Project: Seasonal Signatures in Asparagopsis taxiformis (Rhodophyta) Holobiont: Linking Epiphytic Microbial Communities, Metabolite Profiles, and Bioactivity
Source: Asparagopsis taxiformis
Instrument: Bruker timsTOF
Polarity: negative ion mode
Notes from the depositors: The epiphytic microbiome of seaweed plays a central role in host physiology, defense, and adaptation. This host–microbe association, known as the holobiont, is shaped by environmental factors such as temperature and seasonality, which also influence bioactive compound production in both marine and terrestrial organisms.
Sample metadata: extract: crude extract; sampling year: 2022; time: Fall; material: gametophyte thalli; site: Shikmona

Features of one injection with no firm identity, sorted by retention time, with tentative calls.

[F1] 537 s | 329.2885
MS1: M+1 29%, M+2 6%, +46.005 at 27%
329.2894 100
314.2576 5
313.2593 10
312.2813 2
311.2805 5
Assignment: Tentative composition C20H41OS-. A better scan would help confirm this.

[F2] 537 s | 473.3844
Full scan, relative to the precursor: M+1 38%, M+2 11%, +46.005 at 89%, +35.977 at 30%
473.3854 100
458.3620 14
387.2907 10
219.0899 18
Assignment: Tentative composition C27H53O6-. A better scan would help confirm this.

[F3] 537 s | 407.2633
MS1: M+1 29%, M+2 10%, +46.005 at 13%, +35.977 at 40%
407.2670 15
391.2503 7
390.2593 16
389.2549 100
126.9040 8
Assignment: Tentative composition C24H39O3S-. A better scan would help confirm this.

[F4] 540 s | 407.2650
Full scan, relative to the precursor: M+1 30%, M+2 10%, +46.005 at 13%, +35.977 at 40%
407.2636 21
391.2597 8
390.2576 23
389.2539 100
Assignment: Tentative composition C20H39O8-. A better scan would help confirm this.
Fragment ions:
407.2636 C20H39O8- precursor
389.2539 C20H37O7- (loss of H2O)

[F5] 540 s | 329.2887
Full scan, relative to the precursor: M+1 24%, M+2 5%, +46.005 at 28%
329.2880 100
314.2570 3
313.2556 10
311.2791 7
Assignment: Tentative composition C20H41OS-. A better scan would help confirm this.

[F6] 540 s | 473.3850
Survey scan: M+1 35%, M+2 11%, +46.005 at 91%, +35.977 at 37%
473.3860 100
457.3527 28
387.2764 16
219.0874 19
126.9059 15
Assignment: Tentative composition C27H53O6-. A better scan would help confirm this.
Fragment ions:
473.3860 C27H53O6- precursor
457.3527 C26H49O6- (loss of CH4)
387.2764 C21H39O6- (loss of C6H14)
219.0874 C9H15O6-

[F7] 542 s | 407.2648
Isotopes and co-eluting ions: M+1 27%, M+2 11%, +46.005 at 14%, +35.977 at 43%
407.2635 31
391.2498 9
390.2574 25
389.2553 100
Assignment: Ion formula C20H39O8-; adduct and structure open. A better scan would help confirm this.
Fragment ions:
407.2635 C20H39O8- precursor
389.2553 C20H37O7- (loss of H2O)

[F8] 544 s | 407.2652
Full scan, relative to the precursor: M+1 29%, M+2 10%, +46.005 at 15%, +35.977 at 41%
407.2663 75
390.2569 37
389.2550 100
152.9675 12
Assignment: Ion formula C20H39O8-; adduct and structure open. A better scan would help confirm this.
Fragment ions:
407.2663 C20H39O8- precursor
389.2550 C20H37O7- (loss of H2O)
152.9675 C2HO8-

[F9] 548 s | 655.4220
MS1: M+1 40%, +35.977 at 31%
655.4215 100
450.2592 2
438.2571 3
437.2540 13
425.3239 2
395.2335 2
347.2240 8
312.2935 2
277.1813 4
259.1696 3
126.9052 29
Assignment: Ion C39H59O8-, likely [M-H]- of C39H60O8; structure open.

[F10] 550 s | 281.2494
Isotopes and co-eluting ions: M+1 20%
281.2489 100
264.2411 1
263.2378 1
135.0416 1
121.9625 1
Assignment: Ion formula C18H33O2-; adduct and structure open.

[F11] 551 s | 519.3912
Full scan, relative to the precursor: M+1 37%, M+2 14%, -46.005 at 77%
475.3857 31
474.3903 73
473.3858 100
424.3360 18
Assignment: Tentative composition C28H55O8-. A better scan would help confirm this.

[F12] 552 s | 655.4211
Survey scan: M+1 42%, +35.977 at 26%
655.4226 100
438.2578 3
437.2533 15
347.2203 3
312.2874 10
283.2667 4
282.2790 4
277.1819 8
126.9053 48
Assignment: Ion formula C39H59O8-; adduct and structure open. A better scan would help confirm this.

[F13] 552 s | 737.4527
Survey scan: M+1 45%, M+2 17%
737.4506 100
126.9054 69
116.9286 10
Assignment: Tentative composition C37H69O12S-. A better scan would help confirm this.

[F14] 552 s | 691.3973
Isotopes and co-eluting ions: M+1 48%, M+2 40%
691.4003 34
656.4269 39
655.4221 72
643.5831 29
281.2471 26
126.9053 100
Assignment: Ion formula C39H60ClO8-; adduct and structure open. This ion alone may not settle the call.

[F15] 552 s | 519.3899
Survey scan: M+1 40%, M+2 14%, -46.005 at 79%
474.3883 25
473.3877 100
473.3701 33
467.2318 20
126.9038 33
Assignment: Ion formula C28H55O8-; adduct and structure open. A better scan would help confirm this.

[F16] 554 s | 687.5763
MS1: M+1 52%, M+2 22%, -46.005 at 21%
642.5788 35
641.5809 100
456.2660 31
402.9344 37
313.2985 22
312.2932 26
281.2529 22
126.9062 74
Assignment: Tentative composition C40H79O8-. A better scan would help confirm this. Much of the strong signal is not assigned to this ion.

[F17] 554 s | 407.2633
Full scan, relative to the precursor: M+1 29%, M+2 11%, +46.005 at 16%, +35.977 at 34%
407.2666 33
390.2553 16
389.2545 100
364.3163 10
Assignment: Tentative composition C20H39O8-. A better scan would help confirm this.
Fragment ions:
407.2666 C20H39O8- precursor
389.2545 C20H37O7- (loss of H2O)

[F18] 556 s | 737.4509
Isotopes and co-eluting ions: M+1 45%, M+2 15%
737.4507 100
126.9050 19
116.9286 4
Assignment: Tentative composition C37H69O12S-. A better scan would help confirm this.

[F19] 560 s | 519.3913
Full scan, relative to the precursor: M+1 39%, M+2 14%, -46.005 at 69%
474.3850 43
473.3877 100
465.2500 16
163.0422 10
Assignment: Ion formula C28H55O8-; adduct and structure open. A better scan would help confirm this.

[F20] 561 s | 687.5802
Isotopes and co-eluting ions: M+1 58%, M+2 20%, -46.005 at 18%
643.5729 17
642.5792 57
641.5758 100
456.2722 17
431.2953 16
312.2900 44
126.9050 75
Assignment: Tentative composition C40H79O8-. A better scan would help confirm this. Much of the strong signal is not assigned to this ion.

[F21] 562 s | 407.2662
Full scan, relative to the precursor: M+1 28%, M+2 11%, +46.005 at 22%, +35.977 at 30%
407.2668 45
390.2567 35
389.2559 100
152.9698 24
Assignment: Tentative composition C20H39O8-. A better scan would help confirm this.
Fragment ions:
407.2668 C20H39O8- precursor
389.2559 C20H37O7- (loss of H2O)

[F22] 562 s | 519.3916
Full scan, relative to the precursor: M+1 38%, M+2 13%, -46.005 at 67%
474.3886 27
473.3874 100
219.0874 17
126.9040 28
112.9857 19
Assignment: Tentative composition C28H55O8-. A better scan would help confirm this.
